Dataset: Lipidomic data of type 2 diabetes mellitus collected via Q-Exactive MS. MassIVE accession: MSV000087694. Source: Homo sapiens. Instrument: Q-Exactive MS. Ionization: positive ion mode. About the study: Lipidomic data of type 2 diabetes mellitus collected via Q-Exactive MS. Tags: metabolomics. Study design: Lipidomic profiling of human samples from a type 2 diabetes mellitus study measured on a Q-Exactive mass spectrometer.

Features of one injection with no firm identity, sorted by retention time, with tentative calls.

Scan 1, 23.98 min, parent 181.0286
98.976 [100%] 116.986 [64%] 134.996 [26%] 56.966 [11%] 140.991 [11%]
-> Likely inorganic or metal-containing ion.

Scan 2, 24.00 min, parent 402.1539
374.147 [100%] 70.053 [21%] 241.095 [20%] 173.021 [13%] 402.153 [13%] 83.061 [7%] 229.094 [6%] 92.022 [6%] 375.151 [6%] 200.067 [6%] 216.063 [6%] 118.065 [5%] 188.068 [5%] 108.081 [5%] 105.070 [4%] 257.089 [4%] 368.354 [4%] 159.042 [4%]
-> Ranked ion formulas (unconfirmed): C15H22ClN9NaO+ (89% of fragment height). By mass alone: 118.065 C8H8N+, 83.061 C4H7N2+.

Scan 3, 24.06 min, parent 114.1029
71.061 [100%][C3H7N2+ (C2H5N lost)] 114.103 [66%][C5H12N3+ precursor] 96.081 [8%] 58.066 [7%][C3H8N+ (C2H4N2 lost)]
-> Likely formula C5H11N3 ([M+H]+, ion C5H12N3+).

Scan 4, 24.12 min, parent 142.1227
84.081 [100%][C5H10N+ (C3H6O lost)] 142.123 [60%][C8H16NO+ precursor] 58.066 [35%][C3H8N+ (C5H8O lost)] 71.061 [5%] 72.045 [5%][C3H6NO+ (C5H10 lost)]
-> Likely formula C8H15NO ([M+H]+, ion C8H16NO+).

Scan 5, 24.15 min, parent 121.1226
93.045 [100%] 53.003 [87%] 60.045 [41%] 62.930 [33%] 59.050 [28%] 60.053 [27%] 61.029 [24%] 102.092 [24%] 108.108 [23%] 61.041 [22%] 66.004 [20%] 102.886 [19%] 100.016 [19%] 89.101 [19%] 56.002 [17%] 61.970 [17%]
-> Unassigned.

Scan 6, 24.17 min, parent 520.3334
89.060 [100%][C4H9O2+] 133.086 [50%][C6H13O3+] 503.307 [42%][C22H47O12+ (NH3 lost)] 520.334 [16%][C22H50NO12+ precursor] 92.023 [10%] 87.044 [6%][C4H7O2+] 177.112 [5%][C8H17O4+] 62.976 [4%] 203.055 [4%] 518.685 [4%] 509.990 [4%]
-> Tentatively undecaethylene glycol, OCCOCCOCCOCCOCCOCCOCCOCCOCCOCCOCCO (C22H46O12, [M+NH4]+). Likely class: Organooxygen compounds.
Structure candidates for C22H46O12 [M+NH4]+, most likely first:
undecaethylene glycol, OCCOCCOCCOCCOCCOCCOCCOCCOCCOCCOCCO, p=0.61
not listed, p=0.39

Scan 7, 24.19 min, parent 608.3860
89.060 [100%][C4H9O2+] 133.086 [39%][C6H13O3+] 608.383 [29%][C26H58NO14+ precursor] 591.355 [26%] 177.112 [16%][C8H17O4+] 546.092 [9%] 233.979 [8%] 431.202 [8%] 261.079 [8%] 92.021 [8%] 147.133 [6%] 54.947 [6%]
-> Likely HO-PEG13-OH, OCCOCCOCCOCCOCCOCCOCCOCCOCCOCCOCCOCCOCCO or a close isomer (C26H54O14, [M+NH4]+).
Structure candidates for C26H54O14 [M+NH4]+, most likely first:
HO-PEG13-OH, OCCOCCOCCOCCOCCOCCOCCOCCOCCOCCOCCOCCOCCO, p=0.48
not listed, p=0.52

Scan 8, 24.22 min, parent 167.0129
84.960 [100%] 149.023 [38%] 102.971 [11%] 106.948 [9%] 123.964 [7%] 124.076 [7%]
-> Likely inorganic or metal-containing ion.
